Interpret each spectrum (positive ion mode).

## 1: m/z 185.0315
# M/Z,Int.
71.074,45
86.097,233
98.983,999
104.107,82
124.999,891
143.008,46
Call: No annotation. RT 0.3 min.

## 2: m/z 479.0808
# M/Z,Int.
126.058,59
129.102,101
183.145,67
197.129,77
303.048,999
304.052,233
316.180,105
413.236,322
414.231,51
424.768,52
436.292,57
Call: Mass differences fit C6H8O6 to 303.048. By mass alone: 129.102 C6H13N2O+. RT 3.8 min.

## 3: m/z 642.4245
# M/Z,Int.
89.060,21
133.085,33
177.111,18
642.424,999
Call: Best ion formula, uncertain: C31H64NO10S+. (p = 0.64). RT 9.5 min.
Fragment ions: 89.060 = C4H9O2+; 133.085 = C6H13O3+; 177.111 = C8H17O4+; 642.424 = C31H64NO10S+ precursor
Structure candidates for C31H60O10S [M+NH4]+, most likely first: CC(=O)SCCCCCCCCCCCOCCOCCOCCOCCOCCOCCOCC(=O)OC(C)(C)C (0.35); something else (0.65)

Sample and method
Source given for the study: food metagenome
Mass spectrometer: maXis
Extract: ethanol
Material: food and beverage
Method: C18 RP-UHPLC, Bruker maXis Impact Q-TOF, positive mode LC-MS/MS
Dataset: Global Foodomics dataset 3500
